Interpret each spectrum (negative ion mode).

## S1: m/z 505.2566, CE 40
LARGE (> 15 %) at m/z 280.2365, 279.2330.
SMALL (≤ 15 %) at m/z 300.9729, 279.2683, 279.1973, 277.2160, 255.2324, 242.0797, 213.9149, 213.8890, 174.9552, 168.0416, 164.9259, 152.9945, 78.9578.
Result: Best ion formula, uncertain: C24H42O9P-. The spectrum may be mixed. Elutes at 8.9 min.

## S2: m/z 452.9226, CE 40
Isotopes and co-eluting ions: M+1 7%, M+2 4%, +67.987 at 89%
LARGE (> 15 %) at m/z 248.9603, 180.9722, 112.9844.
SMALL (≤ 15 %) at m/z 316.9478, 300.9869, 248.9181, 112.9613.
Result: Reads as inorganic or metal-containing ion. Elutes at 8.9 min.

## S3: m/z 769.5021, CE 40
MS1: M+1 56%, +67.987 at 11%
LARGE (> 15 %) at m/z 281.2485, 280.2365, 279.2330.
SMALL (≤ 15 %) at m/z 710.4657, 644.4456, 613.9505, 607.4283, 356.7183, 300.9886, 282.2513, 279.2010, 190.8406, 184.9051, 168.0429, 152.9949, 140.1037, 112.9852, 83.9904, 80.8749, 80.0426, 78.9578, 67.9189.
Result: Ion formula C42H74O10P-; adduct and structure open. Elutes at 9.0 min.

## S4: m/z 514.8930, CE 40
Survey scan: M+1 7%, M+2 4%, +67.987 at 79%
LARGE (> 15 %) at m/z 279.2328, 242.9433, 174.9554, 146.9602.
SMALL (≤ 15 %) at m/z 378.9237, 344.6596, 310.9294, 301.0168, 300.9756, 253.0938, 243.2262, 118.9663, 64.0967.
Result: Reads as inorganic or metal-containing ion. Elutes at 9.0 min.

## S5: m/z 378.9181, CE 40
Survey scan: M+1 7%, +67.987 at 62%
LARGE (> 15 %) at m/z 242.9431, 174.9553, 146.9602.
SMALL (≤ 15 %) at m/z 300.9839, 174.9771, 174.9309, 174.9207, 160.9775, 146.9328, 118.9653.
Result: Reads as inorganic or metal-containing ion. Elutes at 9.0 min.

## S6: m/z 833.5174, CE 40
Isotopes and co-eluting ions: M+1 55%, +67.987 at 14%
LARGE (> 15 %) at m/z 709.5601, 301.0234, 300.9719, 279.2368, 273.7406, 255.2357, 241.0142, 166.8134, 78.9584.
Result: Best ion formula, uncertain: C43H78O13P-. Much of the strong signal is not assigned to this ion. Elutes at 9.0 min.

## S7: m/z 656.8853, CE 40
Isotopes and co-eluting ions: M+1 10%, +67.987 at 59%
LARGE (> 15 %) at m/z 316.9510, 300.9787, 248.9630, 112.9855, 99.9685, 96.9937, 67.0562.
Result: Reads as inorganic or metal-containing ion. Elutes at 9.0 min.

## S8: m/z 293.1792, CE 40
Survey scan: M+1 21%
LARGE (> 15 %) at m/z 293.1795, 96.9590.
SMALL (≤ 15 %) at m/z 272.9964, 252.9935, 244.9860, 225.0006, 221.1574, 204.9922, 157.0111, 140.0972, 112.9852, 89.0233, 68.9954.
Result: Ranked ion formulas (unconfirmed): C14H29O4S-, score 0.71. Top candidate: [M-H]- of C14H30O4S. If C14H29O4S-: main product ions: 96.9590 HO4S-, 89.0233 C3H5O3-. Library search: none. Elutes at 9.0 min.

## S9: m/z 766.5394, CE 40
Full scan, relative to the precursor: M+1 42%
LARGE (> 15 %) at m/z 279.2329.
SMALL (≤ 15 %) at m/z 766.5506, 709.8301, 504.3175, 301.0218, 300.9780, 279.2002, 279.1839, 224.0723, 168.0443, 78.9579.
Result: Best ion formula, uncertain: C43H77NO8P-. This ion alone may not settle the call. Elutes at 9.0 min.

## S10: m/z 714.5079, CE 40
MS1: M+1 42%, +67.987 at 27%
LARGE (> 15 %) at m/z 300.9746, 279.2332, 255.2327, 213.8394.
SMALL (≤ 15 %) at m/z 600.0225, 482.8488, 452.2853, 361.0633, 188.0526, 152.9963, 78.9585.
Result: Ion formula C39H73NO8P-; adduct and structure open. Elutes at 9.0 min.

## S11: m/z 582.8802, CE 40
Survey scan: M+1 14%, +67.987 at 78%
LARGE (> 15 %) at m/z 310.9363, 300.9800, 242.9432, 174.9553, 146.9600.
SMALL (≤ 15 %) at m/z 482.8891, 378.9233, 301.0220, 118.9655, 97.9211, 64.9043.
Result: Reads as inorganic or metal-containing ion. Elutes at 9.0 min.

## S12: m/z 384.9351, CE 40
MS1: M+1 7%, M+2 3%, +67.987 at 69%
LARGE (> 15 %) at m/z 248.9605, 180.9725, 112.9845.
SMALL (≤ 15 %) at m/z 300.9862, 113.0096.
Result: Reads as salt cluster ion (C6O6F9Na2-). Elutes at 9.0 min.

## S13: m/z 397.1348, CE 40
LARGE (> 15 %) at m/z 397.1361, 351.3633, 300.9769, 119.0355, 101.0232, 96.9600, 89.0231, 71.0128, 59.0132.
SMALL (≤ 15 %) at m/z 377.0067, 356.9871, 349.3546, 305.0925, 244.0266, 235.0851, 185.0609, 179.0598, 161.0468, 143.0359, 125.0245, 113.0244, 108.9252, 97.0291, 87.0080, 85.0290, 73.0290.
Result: Formula: undetermined. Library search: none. The spectrum may be mixed. Elutes at 9.0 min.

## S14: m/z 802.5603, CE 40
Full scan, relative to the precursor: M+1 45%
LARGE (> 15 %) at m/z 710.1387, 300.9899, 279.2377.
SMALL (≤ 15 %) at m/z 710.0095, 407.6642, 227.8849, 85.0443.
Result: Ion formula C43H81NO10P-; adduct and structure open. Much of the strong signal is not assigned to this ion. Elutes at 9.0 min.

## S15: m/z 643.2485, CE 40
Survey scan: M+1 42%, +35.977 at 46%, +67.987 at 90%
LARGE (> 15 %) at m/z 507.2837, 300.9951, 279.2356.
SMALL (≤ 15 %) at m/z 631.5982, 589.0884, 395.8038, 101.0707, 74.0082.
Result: Ranked ion formulas (unconfirmed): C23H49O16P2-, score 0.10. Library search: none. Elutes at 9.0 min.

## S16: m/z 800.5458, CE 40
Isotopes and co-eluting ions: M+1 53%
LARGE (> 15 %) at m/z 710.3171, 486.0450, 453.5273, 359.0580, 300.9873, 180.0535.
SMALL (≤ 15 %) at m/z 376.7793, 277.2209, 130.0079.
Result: Best ion formula, uncertain: C43H79NO10P-. Elutes at 9.0 min.

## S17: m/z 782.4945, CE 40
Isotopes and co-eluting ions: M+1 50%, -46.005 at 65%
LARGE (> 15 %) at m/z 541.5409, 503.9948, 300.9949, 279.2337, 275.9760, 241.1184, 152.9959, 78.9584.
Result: Best ion formula, uncertain: C42H73NO10P-. This scan alone may not settle the call. Elutes at 9.0 min.

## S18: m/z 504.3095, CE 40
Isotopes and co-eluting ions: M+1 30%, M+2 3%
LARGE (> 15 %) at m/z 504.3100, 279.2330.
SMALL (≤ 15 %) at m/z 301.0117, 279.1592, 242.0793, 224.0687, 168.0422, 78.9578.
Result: Ion formula C25H47NO7P-; adduct and structure open. This ion alone may not settle the call. Elutes at 9.0 min.

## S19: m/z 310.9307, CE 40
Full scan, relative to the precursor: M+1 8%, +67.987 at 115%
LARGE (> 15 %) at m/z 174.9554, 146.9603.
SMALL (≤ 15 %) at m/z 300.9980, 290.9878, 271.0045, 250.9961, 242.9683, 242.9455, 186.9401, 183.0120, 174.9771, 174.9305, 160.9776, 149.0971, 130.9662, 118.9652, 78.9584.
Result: Reads as inorganic or metal-containing ion. Elutes at 9.0 min.

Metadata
Organism or sample type: Triticum aestivum
Mass spectrometer: Thermo Q Exactive HF-X Orbitrap
Preparation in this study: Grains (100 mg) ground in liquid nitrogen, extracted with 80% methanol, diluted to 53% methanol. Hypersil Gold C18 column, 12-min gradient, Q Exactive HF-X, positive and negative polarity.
Run details: material: grain; strain: Zhengmai 7698; extract: 80% methanol; method: negative polarity, C18; cultivar: ZM7698
Data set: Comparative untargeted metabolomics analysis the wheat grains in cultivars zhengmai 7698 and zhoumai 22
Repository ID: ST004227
